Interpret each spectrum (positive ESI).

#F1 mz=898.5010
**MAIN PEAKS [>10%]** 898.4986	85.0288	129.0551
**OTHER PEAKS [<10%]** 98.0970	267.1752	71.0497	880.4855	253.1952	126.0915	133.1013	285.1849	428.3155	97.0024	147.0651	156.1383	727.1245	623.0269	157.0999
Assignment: Fragments with one fitting formula: 156.1383 C9H18NO+, 147.0651 C6H11O4+, 133.1013 C10H13+, 129.0551 C6H9O3+, 126.0915 C7H12NO+, 85.0288 C4H5O2+. Elutes at 7.8 min.

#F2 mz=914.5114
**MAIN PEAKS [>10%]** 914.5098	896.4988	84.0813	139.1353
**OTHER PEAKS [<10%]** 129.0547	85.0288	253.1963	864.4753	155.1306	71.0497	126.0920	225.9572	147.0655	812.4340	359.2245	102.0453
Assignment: Fragments: 896.4988 C46H74NO16+, 129.0547 C6H9O3+, 85.0288 C4H5O2+, 84.0813 C5H10N+. Best ion formula, uncertain: C46H76NO17+. Estimated probability 0.79. Elutes at 7.8 min.
Candidates for C46H72O17 [M+NH4]+, with the chance of each: 0.16 ophiopojaponin C, CC(=O)OC1CC2=CCC3C4CC5OC6(CCC(C)CO6)C(C)C5C4(C)CCC3C2(C)C(OC2OC(C)C(O)C(OC3OCC(O)C(O)C3O)C2OC2OC(C)C(O)C(O)C2O)C1; 0.07 CC1CCC2(CC3CC4C5CC=C6CC(OC7OC(C(=O)O)C(O)C(O)C7OC7OC(CO)C(O)C(O)C7OC7OC(C)C(O)C(O)C7O)CCC6(C)C5CCC4(C)C3C2C)OC1; 0.07 CC(=O)OCC1OC(OC2C(CO)OC(OC3CCC4(C)C(=CCC5C4CCC4(C)C5CC5OC6(CCC(C)CO6)C(C)C54)C3)C(OC3OC(C)C(O)C(O)C3O)C2O)C(O)C1O; 0.70 other

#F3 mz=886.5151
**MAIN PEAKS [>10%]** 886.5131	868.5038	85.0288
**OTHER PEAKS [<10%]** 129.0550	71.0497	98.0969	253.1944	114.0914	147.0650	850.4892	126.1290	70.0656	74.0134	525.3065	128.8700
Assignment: Losses from the precursor: H2O to 868.5038. Fragments with one fitting formula: 147.0650 C6H11O4+, 129.0550 C6H9O3+, 114.0914 C6H12NO+, 98.0969 C6H12N+, 85.0288 C4H5O2+, 71.0497 C4H7O+, 70.0656 C4H8N+. Elutes at 7.8 min.

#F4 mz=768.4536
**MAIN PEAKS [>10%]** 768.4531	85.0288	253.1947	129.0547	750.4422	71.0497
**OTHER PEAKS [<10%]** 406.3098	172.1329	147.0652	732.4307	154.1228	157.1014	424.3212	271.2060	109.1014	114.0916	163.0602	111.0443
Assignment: Peaks explained: 253.1947 C19H25+, 129.0547 C6H9O3+, 85.0288 C4H5O2+. Ion C40H66NO13+, likely [M+H]+ of C40H65NO13; structure open. Estimated probability 0.87. Elutes at 7.8 min.
Candidates for C40H65NO13 [M+H]+, with the chance of each: 0.11 CC1OC(OC2C(OC3CCC4(C)C(=CCC5C4CCC4(C)C5CC5OC6(C(O)CC(CO)CN6C)C(C)C54)C3)OC(CO)C(O)C2O)C(O)C(O)C1O (in silico); 0.03 CC1OC(OC2C(CO)OC(OC3CCC4(C)C(=CCC5C4CCC4(C)C5CC5OC6(C(O)CC(CO)CN6C)C(C)C54)C3)C(O)C2O)C(O)C(O)C1O (in silico); 0.86 other

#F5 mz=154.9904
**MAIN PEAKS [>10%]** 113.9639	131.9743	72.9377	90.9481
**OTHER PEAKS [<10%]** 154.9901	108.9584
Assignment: Reads as inorganic or metal-containing ion. Estimated probability 0.80. Elutes at 7.9 min.

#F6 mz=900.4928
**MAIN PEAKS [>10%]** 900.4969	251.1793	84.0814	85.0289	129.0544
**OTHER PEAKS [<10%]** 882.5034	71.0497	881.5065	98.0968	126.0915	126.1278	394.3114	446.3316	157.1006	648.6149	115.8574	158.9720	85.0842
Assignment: [M+H]+ of C45H73NO17; a weak lead is CC1CNC2(OC3CC4C5CC=C6CC(OC7OC(CO)C(O)C(OC8OC(CO)C(O)C(O)C8O)C7OC7OC(C)C(O)C(O)C7O)CCC6(C)C5CCC4(C)C3C2C)C(O)C1 or something close to it. Class: Steroids and steroid derivatives. A better scan would help confirm this. Estimated probability 0.51. Elutes at 7.9 min.

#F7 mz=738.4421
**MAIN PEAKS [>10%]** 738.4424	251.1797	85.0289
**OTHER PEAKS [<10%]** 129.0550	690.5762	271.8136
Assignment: Best ion formula, uncertain: C39H64NO12+. Class: Steroids and steroid derivatives. Estimated probability 0.71. Elutes at 7.9 min.
Candidates for C39H60O12 [M+NH4]+, with the chance of each: 0.11 C=C1CCC2(OC1)OC1CC3C4CC=C5CC(O)CC(OC6OC(C)C(O)C(O)C6OC6OC(C)C(O)C(O)C6O)C5(C)C4CCC3(C)C1C2C; 0.89 other

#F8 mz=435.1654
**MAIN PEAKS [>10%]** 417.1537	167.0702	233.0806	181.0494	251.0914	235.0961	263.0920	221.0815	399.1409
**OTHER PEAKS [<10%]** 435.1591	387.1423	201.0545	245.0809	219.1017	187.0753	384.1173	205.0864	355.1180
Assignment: [M+H]+ of C22H26O9; a weak lead is Ciwujiatone, COc1cc(C(=O)C2COC(c3cc(OC)c(O)c(OC)c3)C2CO)cc(OC)c1O or something close to it. Estimated probability 0.52. Elutes at 8.0 min.
Candidates for C22H26O9 [M+H]+, with the chance of each: 0.38 Ciwujiatone, COc1cc(C(=O)C2COC(c3cc(OC)c(O)c(OC)c3)C2CO)cc(OC)c1O; 0.03 COc1cc(C2OCC3C2COC3(O)c2cc(OC)c(O)c(OC)c2)cc(OC)c1O (in silico); 0.59 other

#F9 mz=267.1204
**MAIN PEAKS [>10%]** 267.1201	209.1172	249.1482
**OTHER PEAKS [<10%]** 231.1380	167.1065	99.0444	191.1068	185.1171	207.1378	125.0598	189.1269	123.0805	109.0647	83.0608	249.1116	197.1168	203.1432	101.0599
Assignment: Main product ions: 209.1172 C12H17O3+, 191.1068 C12H15O2+, 185.1171 C10H17O3+, 167.1065 C10H15O2+, 125.0598 C7H9O2+, 99.0444 C5H7O2+. Ion C12H20NaO5+, likely [M+Na]+ of C12H20O5; structure open. Estimated probability 0.84. Elutes at 8.0 min.

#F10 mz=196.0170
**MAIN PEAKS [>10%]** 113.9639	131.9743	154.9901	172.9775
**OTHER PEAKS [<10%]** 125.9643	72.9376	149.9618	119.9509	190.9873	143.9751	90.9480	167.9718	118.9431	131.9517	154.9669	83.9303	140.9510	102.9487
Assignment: Reads as inorganic or metal-containing ion. Estimated probability 0.80. Elutes at 8.1 min.

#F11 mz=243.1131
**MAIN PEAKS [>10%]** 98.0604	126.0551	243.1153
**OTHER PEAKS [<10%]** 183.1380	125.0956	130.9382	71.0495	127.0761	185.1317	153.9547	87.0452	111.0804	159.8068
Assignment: Ion C14H15N2O2+, likely [M+H]+ of C14H14N2O2; structure open. Estimated probability 0.89. Elutes at 8.1 min.

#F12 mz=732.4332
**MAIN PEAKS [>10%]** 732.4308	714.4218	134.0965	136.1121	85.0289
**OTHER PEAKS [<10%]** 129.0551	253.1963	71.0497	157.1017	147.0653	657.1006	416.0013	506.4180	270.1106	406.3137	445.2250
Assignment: Losses from the precursor: H2O to 714.4218. Fragments with one fitting formula: 157.1017 C12H13+, 147.0653 C6H11O4+, 136.1121 C9H14N+, 134.0965 C9H12N+, 129.0551 C6H9O3+, 85.0289 C4H5O2+, 71.0497 C4H7O+. Elutes at 8.2 min.

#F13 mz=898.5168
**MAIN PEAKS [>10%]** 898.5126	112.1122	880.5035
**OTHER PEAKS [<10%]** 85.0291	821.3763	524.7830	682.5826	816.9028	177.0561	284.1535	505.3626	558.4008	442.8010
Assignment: Best ion formula, uncertain: C46H76NO16+. Estimated probability 0.79. Elutes at 8.2 min.

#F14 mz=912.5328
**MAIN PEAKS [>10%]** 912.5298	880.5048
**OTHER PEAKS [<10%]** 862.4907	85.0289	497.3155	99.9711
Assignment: Losses from the precursor: CH4O to 880.5048. Fragments with one fitting formula: 85.0289 C4H5O2+. Elutes at 8.4 min.

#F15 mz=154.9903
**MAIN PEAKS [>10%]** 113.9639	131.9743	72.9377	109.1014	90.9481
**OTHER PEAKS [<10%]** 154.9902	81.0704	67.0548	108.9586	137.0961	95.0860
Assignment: Reads as inorganic or metal-containing ion. Estimated probability 0.80. Elutes at 8.4 min.

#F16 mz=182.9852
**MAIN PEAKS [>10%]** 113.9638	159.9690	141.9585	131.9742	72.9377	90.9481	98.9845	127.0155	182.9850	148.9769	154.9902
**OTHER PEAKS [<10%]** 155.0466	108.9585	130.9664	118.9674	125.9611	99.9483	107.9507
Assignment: Reads as inorganic or metal-containing ion. Estimated probability 0.80. Elutes at 8.5 min.

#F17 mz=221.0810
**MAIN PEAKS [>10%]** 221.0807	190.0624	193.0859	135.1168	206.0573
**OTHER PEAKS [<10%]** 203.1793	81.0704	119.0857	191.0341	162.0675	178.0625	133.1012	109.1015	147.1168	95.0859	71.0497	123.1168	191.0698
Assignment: Tentatively 3,4,5-Trimethoxycinnamic acid, COc1cc(C=CC(=O)O)cc(OC)c1OC (C12H14O5, [M+H-H2O]+). Estimated probability 0.60. Elutes at 8.6 min.
Candidates for C12H14O5 [M+H-H2O]+, with the chance of each: 0.60 3,4,5-Trimethoxycinnamic acid, COc1cc(C=CC(=O)O)cc(OC)c1OC; 0.04 (4,5,6-trimethoxy-1-benzofuran-2-yl)methanol, COc1cc2oc(CO)cc2c(OC)c1OC; 0.03 3-(2,3,6-trimethoxyphenyl)prop-2-enoic acid, COc1ccc(OC)c(OC)c1C=CC(=O)O; 0.33 other

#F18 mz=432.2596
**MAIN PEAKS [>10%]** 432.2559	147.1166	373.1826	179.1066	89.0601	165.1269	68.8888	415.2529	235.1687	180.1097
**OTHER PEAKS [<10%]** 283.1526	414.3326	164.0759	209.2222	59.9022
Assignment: Fragments with one fitting formula: 147.1166 C11H15+, 89.0601 C4H9O2+. Possible markers: 89.0601 (polyethylene glycol unit). Elutes at 8.7 min.

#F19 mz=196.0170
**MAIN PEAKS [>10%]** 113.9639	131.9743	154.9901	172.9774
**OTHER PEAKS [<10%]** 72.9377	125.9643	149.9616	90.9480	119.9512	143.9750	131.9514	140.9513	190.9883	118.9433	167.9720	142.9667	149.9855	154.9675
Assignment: Reads as inorganic or metal-containing ion. Estimated probability 0.80. Elutes at 8.7 min.

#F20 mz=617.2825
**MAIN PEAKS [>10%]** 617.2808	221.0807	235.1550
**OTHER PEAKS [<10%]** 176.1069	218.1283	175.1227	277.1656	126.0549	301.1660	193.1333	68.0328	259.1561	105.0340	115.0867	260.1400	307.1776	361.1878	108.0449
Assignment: Fragments with one fitting formula: 126.0549 C6H8NO2+, 115.0867 C5H11N2O+. Elutes at 8.7 min.

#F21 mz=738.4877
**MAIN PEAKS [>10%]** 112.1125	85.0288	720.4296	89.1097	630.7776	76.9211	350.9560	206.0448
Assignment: Fragments with one fitting formula: 112.1125 C7H14N+, 85.0288 C4H5O2+. Elutes at 8.8 min.

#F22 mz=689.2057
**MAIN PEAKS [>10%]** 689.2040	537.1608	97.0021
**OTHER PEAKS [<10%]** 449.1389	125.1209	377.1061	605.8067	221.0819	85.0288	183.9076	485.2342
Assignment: Composition C31H38NaO16+; not identified further. Another ion of the same compound would help confirm this. Elutes at 8.8 min.

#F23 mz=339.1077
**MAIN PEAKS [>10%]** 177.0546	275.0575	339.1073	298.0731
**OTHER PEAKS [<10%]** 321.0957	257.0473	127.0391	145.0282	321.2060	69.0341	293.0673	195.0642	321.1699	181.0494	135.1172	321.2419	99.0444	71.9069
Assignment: Best ion formula, uncertain: C16H19O8+. The call may need more than this one scan. Estimated probability 0.69. Elutes at 8.9 min.

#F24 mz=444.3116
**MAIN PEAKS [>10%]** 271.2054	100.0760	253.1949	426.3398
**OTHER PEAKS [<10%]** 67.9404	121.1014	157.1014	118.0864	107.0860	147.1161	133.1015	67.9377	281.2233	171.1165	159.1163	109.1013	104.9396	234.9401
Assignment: Ranked ion formulas (unconfirmed): C27H42NO4+ (score 0.75, explains 67%). The first would be C27H41NO4 as [M+H]+. Fragments with one fitting formula: 100.0760 C5H10NO+. Elutes at 8.9 min.

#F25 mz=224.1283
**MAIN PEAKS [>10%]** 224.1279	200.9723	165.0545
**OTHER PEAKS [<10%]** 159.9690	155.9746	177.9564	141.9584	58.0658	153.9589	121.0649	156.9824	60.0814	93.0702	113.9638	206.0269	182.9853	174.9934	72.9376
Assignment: Best ion formula, uncertain: C12H18NO3+. Elutes at 9.0 min.

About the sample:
Species: Solanum
Acquired on: Q Exactive Plus
Preparation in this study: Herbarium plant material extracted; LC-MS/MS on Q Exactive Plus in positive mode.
Sample: method: positive mode, Q Exactive Plus; material: herbarium plant specimen
Study: RFA Herbarium Solanum samples 2018
Keywords: Solanum, Herbarium
